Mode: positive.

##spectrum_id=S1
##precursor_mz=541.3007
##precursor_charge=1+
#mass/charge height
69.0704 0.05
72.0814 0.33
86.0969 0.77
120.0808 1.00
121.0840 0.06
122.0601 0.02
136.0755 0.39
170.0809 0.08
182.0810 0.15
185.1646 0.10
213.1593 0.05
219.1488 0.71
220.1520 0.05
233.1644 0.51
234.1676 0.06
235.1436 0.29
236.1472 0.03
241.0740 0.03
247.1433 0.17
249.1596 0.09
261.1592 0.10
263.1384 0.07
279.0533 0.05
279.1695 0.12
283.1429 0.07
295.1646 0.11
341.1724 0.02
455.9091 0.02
Small ions: 170.0809 C8H12NO3+, 136.0755 C8H10NO+, 120.0808 C8H10N+. Possible markers: 136.0755 (tyrosine immonium), 120.0808 (phenylalanine immonium). Eluted at 1922 s.

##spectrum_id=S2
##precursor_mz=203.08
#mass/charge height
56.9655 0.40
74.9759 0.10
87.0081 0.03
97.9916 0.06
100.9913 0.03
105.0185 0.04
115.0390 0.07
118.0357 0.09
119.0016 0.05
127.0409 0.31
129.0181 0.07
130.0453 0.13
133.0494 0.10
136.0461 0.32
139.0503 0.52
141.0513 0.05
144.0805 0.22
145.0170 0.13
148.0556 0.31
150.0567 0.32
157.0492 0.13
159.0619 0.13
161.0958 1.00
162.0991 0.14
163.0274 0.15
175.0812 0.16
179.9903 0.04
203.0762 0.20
Small ions: 157.0492 C7H9O4+, 144.0805 C10H10N+, 139.0503 C6H7N2O2+, 133.0494 C5H9O4+, 129.0181 C5H5O4+. Eluted at 1922 s.

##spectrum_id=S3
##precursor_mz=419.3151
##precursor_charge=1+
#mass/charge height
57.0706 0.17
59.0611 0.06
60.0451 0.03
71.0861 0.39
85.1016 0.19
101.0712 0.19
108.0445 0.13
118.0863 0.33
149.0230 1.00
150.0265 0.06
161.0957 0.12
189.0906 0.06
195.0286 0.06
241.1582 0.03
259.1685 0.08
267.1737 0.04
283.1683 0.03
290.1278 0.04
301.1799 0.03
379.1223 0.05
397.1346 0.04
Small ions: 118.0863 C5H12NO2+, 108.0445 C6H6NO+, 101.0712 C4H9N2O+. Eluted at 1922 s.

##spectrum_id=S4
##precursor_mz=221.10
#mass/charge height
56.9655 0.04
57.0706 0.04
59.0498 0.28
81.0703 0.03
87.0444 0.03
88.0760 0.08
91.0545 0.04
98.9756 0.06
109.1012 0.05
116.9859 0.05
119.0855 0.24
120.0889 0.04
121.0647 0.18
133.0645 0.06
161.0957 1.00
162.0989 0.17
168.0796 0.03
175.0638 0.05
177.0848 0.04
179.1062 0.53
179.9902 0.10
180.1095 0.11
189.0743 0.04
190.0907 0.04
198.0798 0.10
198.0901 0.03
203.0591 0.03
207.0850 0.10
Small ions: 161.0957 C11H13O+, 121.0647 C8H9O+, 119.0855 C9H11+, 88.0760 C4H10NO+. Eluted at 1925 s.

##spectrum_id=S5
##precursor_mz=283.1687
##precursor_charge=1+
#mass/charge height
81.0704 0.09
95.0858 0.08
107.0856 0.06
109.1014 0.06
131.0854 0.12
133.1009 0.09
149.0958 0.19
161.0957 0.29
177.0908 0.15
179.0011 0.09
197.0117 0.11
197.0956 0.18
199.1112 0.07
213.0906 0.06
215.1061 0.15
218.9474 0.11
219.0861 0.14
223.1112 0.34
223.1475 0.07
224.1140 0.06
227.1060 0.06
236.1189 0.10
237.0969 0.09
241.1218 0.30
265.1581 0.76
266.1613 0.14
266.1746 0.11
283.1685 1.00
Small ions: 161.0957 C11H13O+, 149.0958 C10H13O+, 133.1009 C10H13+, 131.0854 C10H11+, 109.1014 C8H13+, 107.0856 C8H11+, 95.0858 C7H11+. Eluted at 1921 s.

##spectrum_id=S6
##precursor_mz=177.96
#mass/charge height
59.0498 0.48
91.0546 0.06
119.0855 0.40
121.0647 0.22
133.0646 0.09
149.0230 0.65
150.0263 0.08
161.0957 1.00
Unknown. Eluted at 1926 s.

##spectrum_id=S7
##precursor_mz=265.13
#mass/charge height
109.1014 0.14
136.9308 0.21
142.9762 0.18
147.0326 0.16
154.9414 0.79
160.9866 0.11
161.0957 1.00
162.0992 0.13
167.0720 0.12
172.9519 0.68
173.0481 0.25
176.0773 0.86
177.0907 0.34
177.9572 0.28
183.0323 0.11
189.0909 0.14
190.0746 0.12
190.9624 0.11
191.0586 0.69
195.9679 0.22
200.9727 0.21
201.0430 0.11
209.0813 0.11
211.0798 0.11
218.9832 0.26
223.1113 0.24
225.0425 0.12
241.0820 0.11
Small ions: 109.1014 C8H13+. Eluted at 1924 s.

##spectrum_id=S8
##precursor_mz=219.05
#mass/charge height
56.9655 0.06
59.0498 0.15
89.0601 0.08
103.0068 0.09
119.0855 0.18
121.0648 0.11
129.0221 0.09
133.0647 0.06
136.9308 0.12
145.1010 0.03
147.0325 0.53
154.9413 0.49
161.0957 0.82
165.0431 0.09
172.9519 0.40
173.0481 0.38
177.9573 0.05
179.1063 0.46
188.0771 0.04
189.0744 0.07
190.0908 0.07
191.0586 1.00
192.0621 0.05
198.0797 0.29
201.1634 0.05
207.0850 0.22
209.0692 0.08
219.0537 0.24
Small ions: 89.0601 C4H9O2+. Eluted at 1927 s.

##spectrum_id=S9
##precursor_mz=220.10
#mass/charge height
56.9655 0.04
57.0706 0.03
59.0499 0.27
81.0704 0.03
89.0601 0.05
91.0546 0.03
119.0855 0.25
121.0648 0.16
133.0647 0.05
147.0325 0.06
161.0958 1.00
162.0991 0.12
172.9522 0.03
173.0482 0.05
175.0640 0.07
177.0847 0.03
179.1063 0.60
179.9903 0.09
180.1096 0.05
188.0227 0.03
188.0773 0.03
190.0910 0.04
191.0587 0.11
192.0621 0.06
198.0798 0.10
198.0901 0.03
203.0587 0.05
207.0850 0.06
Unassigned. Eluted at 1928 s.

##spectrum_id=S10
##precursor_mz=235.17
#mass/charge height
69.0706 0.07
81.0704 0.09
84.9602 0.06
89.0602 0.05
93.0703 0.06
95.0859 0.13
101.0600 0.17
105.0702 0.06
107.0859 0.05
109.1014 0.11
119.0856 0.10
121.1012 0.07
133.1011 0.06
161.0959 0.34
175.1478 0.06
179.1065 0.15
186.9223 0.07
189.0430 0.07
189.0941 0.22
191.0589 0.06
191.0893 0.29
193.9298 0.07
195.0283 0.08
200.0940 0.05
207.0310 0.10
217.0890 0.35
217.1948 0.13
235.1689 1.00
Small ions: 133.1011 C10H13+, 119.0856 C9H11+, 109.1014 C8H13+, 107.0859 C8H11+, 105.0702 C8H9+, 101.0600 C5H9O2+. Eluted at 1923 s.

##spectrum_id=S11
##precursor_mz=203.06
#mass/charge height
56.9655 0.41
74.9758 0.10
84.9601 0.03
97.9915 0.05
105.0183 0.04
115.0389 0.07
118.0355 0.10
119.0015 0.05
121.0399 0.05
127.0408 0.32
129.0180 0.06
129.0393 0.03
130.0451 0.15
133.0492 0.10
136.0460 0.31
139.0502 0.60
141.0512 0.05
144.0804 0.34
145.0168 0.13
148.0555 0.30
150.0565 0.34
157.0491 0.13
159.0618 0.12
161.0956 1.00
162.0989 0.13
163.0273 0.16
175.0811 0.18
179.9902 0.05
Small ions: 139.0502 C6H7N2O2+. Eluted at 1919 s.

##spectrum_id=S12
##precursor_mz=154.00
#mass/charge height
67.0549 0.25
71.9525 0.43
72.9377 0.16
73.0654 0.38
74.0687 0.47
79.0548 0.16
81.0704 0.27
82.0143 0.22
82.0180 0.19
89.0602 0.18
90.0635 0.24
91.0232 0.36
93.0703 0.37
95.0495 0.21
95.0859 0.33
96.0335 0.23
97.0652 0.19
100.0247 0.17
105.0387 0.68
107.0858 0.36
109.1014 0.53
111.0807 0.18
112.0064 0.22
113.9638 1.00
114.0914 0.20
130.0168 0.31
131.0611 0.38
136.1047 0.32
Not annotated. Eluted at 1929 s.

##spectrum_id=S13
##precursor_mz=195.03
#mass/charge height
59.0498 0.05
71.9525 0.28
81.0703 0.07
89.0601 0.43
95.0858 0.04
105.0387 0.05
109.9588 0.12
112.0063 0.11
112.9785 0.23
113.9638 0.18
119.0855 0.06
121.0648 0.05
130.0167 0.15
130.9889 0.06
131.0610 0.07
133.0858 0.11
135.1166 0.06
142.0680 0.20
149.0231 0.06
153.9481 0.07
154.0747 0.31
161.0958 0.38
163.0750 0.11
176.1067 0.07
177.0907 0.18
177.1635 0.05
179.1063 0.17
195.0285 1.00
Unassigned. Eluted at 1928 s.

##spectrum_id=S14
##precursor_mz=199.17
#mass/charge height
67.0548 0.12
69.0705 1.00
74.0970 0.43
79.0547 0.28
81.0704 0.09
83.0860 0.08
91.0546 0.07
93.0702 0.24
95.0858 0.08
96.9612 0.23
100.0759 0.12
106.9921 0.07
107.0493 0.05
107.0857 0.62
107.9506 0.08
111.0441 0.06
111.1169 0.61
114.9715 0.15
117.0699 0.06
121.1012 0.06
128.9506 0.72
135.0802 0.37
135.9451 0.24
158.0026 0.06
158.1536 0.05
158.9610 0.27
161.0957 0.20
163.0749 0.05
Small ions: 111.1169 C8H15+, 95.0858 C7H11+. Eluted at 1929 s.

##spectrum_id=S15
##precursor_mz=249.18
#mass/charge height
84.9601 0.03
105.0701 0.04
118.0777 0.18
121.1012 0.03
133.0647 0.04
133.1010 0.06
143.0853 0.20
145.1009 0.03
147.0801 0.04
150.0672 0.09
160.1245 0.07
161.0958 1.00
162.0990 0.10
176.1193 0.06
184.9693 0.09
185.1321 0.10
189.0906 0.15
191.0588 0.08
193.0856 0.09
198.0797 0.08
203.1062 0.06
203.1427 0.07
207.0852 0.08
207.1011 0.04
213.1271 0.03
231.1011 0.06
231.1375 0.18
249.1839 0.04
No confident match or formula. Eluted at 1918 s.

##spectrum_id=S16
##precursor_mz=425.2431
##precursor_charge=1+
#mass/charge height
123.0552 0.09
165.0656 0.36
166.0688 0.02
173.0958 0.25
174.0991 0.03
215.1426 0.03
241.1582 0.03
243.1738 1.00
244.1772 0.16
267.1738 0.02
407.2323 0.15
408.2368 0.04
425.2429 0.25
Small ions: 123.0552 C6H7N2O+. Eluted at 1925 s.

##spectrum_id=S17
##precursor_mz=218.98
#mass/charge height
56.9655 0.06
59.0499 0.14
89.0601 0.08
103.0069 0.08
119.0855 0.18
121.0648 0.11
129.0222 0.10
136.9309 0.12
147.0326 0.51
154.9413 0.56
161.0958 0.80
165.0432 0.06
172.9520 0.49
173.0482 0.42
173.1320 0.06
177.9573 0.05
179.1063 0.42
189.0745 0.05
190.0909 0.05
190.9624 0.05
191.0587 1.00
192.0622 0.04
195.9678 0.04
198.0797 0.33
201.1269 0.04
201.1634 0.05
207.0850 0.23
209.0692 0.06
Unknown. Eluted at 1920 s.

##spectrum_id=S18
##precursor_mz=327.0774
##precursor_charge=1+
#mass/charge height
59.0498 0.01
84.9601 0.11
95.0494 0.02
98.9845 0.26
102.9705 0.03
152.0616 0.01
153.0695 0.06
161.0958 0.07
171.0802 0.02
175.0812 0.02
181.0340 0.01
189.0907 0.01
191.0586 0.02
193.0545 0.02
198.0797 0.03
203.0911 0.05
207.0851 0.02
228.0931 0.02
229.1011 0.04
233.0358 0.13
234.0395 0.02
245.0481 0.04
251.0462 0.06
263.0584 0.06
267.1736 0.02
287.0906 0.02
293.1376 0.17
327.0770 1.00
Likely calcium adduct ion: CaC10H22NO6Cl+. Eluted at 1925 s.

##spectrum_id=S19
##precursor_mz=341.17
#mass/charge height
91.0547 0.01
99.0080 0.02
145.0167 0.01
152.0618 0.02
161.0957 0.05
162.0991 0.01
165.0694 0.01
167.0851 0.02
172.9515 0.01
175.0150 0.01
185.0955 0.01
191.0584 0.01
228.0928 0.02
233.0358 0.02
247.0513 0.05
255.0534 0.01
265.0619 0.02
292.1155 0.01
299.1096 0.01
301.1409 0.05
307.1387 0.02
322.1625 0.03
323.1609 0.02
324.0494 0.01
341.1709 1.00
Likely calcium adduct ion: CaC13H33O5S+. Eluted at 1920 s.

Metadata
Source: Aspergillus wentii
Instrument: Q Exactive
Dataset: FAC-MS A terreus
Keywords: FAC-MS
